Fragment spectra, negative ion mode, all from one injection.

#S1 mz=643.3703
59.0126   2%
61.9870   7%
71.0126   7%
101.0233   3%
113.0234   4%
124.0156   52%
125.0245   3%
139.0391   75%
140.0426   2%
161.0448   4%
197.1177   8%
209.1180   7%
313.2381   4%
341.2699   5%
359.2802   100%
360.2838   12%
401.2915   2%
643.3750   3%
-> Ranked ion formulas (unconfirmed): C34H51N4O8- 0.14. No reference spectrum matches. CE 27.5.

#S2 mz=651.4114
59.0125   84%
71.0126   5%
101.0232   3%
161.0445   2%
221.0656   2%
277.2172   100% = C18H29O2-
278.2206   10%
331.1771   3%
-> Ion formula probably C36H59O10-. This spectrum alone may not be enough to confirm it. CE 27.5.

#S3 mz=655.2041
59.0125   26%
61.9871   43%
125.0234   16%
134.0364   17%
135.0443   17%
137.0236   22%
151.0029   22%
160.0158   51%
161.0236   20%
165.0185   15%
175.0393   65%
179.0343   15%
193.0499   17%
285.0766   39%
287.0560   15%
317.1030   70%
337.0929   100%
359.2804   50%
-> Ranked ion formulas (unconfirmed): C34H31N4O10- 0.08. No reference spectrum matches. CE 27.5.

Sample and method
Source given for the study: Cinnamomum camphora
Mass spectrometer: Q Exactive
Data set: Reference metabolome of Cinnamomum camphora, several tissues, redundant spectra removed
